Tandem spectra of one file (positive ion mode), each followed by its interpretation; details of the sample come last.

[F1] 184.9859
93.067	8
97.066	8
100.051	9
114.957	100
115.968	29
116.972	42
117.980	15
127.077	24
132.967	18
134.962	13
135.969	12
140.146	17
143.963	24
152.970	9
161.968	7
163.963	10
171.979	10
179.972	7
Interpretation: Tentative formulas, best first: C5H2ClN4O2+ (score 0.18, explains 38%). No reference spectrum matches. Elutes at 9.3 min.

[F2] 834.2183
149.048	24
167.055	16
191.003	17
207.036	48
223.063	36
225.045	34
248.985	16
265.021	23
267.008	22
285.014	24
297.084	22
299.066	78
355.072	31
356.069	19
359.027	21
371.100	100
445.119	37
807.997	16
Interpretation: Likely siloxane background ion. This scan alone may not settle the call. (p = 0.93). Elutes at 9.4 min.

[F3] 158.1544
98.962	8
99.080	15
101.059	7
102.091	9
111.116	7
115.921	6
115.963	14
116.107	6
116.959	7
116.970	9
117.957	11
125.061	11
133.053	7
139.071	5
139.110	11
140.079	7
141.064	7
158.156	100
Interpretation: Best ion formula, uncertain: C9H20NO+. Elutes at 9.5 min.

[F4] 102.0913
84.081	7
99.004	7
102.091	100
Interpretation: Best ion formula, uncertain: C5H12NO+. Possibly formed in the source. Elutes at 9.6 min.

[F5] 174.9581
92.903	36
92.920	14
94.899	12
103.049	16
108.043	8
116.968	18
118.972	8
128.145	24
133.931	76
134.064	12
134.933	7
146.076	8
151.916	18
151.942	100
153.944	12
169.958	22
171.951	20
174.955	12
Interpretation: Likely inorganic or metal-containing ion. This scan alone may not settle the call. (p = 0.78). Elutes at 9.5 min.

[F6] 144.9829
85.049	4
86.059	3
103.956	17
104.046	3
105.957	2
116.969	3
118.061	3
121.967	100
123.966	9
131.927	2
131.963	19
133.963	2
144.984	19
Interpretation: Likely inorganic or metal-containing ion. (p = 0.80). Elutes at 9.6 min.

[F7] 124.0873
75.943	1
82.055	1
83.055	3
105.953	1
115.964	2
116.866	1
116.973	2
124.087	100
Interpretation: Composition C6H10N3+; not identified further. This scan alone may not settle the call. Elutes at 9.4 min.

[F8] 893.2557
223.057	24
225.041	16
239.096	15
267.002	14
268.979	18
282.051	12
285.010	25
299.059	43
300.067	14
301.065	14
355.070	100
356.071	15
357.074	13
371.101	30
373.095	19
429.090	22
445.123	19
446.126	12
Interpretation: Likely siloxane background ion. This scan alone may not settle the call. (p = 0.93). Elutes at 9.5 min.

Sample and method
Mass spectrometer: maXis
Study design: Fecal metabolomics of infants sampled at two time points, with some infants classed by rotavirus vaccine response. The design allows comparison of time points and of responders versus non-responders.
Run type: pooled QC
Study: CMI - UVA Fecal Metabolomics 10.11.2018
